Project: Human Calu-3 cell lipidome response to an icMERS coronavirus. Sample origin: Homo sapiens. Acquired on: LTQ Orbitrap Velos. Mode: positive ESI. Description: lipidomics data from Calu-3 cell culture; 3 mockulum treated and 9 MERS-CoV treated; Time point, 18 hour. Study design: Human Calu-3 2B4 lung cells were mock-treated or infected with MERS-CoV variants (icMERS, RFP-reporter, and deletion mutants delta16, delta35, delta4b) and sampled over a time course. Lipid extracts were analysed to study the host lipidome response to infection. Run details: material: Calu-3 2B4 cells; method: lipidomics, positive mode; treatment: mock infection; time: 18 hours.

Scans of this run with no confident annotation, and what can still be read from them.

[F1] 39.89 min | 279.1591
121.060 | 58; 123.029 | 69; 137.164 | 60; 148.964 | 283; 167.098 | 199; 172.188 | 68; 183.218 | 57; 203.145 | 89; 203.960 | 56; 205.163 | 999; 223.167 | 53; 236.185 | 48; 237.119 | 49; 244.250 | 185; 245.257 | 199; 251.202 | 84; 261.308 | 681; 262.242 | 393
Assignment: Ion formula probably C16H23O4+. This scan alone may not settle the call. Much of the strong signal is not assigned to this ion.

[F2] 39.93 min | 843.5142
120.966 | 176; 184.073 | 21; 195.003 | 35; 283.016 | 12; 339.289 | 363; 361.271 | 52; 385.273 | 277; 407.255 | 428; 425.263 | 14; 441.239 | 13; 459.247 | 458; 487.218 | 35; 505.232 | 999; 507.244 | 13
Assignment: Ion formula probably C46H77NaO10P+.
Peak assignments: 339.289: C21H39O3+; 361.271: C21H38NaO3+; 385.273: C25H37O3+; 459.247: C21H41NaO7P+

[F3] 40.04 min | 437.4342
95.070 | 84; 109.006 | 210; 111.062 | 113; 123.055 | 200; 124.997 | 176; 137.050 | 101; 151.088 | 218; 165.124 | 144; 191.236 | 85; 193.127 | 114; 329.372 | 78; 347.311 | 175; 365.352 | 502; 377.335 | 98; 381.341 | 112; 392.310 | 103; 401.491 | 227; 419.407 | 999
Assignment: Composition C29H57O2+; not identified further. This scan alone may not settle the call. Much of the strong signal is not assigned to this ion.

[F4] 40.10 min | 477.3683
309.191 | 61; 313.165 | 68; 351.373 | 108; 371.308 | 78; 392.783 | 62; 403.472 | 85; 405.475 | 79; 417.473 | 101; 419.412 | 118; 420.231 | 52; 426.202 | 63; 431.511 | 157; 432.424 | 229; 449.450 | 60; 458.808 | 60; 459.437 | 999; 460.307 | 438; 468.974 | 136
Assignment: Ion formula probably C28H49N2O4+. This scan alone may not settle the call.

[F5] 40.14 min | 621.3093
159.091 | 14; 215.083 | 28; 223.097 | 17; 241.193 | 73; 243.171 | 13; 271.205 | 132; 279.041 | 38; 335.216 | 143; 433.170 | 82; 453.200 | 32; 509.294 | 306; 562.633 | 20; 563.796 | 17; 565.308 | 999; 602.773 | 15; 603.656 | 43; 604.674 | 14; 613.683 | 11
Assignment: Composition C33H51O7P2+; not identified further. This scan alone may not settle the call.

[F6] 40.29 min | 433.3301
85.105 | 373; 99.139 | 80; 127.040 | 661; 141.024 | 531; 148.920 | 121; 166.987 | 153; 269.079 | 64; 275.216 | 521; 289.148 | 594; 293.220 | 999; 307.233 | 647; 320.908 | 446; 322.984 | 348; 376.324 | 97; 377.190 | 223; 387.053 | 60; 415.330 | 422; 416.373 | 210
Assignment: Ion formula probably C27H45O4+. Much of the strong signal is not assigned to this ion.

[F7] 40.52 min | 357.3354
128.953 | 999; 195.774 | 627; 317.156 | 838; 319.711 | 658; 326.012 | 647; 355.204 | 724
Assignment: Ion formula probably C22H45O3+. This scan alone may not settle the call.

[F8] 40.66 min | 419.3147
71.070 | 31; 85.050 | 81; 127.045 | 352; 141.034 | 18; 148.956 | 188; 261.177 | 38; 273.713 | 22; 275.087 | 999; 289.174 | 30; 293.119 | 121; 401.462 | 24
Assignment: Composition C26H43O4+; not identified further. This scan alone may not settle the call. Much of the strong signal is not assigned to this ion.

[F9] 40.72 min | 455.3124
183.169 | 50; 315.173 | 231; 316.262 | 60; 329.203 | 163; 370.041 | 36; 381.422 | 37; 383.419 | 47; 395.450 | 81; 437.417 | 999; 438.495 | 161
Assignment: Ion formula probably C27H44NaO4+. This scan alone may not settle the call.

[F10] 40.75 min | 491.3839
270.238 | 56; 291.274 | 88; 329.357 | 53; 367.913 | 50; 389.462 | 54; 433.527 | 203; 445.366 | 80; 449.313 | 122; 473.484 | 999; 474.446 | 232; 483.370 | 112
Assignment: Ion formula probably C29H51N2O4+. This scan alone may not settle the call.

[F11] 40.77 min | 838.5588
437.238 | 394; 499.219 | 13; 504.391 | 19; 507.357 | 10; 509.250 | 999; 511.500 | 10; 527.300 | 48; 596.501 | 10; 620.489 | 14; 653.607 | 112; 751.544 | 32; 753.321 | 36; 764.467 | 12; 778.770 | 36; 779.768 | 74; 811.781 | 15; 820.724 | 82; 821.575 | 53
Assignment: Ion formula probably C46H81NO10P+.
Peak assignments: 509.250: C23H42O10P+

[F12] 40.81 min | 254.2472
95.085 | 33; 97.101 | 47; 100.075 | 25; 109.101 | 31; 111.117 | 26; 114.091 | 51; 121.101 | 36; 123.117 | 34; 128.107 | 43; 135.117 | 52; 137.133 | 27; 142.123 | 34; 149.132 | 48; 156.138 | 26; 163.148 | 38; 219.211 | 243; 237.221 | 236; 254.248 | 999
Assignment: A weak lead: FA 16:1 amide, C16H31NO, [M+H]+. Estimated probability 0.52.
Peak assignments: 95.085: C7H11+; 97.101: C7H13+; 100.075: C5H10NO+; 109.101: C8H13+; 111.117: C8H15+; 114.091: C6H12NO+; 121.101: C9H13+; 123.117: C9H15+; 128.107: C7H14NO+; 135.117: C10H15+; 137.133: C10H17+; 142.123: C8H16NO+; 156.138: C9H18NO+ loss of C7H14; 219.211: C16H27+ loss of H2O + NH3; 237.221: C16H29O+ loss of NH3; 254.248: precursor

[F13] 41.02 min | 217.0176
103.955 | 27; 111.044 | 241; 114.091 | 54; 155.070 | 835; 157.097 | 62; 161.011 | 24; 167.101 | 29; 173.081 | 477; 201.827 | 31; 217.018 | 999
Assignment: Unassigned.

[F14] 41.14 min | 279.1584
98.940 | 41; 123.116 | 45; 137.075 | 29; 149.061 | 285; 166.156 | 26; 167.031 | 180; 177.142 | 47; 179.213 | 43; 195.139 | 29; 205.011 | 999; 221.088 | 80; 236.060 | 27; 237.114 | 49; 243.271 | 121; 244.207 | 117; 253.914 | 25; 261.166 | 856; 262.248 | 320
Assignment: Composition C16H23O4+; not identified further. This scan alone may not settle the call. Much of the strong signal is not assigned to this ion.

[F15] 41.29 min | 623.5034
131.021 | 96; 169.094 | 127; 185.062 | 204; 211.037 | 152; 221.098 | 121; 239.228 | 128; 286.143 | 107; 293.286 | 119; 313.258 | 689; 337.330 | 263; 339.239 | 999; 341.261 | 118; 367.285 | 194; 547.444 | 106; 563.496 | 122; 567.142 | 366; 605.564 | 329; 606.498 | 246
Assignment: Composition C41H67O4+; not identified further. This scan alone may not settle the call. Much of the strong signal is not assigned to this ion.

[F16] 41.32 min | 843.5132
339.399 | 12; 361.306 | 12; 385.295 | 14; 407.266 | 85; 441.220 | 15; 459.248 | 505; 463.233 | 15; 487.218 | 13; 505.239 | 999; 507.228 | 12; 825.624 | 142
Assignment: Ion formula probably C46H77NaO10P+. This scan alone may not settle the call.

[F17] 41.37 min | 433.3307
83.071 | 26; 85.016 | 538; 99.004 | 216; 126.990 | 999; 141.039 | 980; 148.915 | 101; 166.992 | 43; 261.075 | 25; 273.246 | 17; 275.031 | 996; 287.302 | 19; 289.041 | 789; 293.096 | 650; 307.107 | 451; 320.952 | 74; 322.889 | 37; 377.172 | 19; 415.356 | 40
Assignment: Ion formula probably C27H45O4+. Another ion of the same compound would help confirm this. Much of the strong signal is not assigned to this ion.

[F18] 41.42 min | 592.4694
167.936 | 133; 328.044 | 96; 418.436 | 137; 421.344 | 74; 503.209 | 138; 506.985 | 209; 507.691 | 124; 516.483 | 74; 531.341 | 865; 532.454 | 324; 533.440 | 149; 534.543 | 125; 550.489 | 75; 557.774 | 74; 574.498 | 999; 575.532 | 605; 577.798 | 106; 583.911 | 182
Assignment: Composition C32H67NO6P+; not identified further. This scan alone may not settle the call.

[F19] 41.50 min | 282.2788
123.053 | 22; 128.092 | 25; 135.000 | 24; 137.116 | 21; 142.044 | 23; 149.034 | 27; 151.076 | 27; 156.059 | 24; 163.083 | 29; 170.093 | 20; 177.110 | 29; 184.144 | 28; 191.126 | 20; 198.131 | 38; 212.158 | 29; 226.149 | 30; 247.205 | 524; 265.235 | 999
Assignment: Ion formula probably C18H36NO+. Much of the strong signal is not assigned to this ion.

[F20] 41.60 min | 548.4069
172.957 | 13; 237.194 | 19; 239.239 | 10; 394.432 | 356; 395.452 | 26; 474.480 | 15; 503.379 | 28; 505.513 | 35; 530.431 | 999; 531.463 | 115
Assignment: Ion formula probably C29H59NO6P+. This scan alone may not settle the call. Much of the strong signal is not assigned to this ion.

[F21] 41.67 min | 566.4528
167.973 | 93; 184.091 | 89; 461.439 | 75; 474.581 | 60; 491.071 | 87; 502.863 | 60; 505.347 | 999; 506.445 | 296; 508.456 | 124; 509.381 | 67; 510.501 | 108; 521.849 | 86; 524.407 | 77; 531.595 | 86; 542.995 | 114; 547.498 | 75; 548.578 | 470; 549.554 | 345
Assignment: Composition C30H65NO6P+; not identified further. This scan alone may not settle the call.

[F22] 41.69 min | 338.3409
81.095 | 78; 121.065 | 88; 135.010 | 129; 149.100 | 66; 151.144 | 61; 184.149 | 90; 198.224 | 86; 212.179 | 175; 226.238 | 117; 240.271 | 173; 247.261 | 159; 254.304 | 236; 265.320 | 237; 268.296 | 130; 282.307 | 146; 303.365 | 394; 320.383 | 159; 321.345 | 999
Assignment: Ion formula probably C22H44NO+. This scan alone may not settle the call.

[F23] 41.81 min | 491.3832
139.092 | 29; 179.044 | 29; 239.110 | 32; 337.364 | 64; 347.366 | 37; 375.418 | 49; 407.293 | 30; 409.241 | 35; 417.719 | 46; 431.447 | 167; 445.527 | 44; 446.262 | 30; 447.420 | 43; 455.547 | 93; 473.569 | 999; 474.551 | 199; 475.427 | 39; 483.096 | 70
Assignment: Ion formula probably C29H51N2O4+. This scan alone may not settle the call.

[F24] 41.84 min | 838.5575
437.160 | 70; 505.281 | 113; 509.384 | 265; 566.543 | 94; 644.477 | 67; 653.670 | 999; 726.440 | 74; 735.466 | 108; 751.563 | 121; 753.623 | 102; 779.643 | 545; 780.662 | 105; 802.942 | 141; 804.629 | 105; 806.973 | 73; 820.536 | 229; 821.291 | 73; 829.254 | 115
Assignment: Ion formula probably C46H81NO10P+. This scan alone may not settle the call. Much of the strong signal is not assigned to this ion.

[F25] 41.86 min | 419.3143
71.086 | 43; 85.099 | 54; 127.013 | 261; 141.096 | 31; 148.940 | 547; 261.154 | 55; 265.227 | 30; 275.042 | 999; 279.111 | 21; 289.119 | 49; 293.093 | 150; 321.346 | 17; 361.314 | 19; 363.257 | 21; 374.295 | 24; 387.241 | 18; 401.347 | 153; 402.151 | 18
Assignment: Composition C26H43O4+; not identified further. This scan alone may not settle the call. Much of the strong signal is not assigned to this ion.
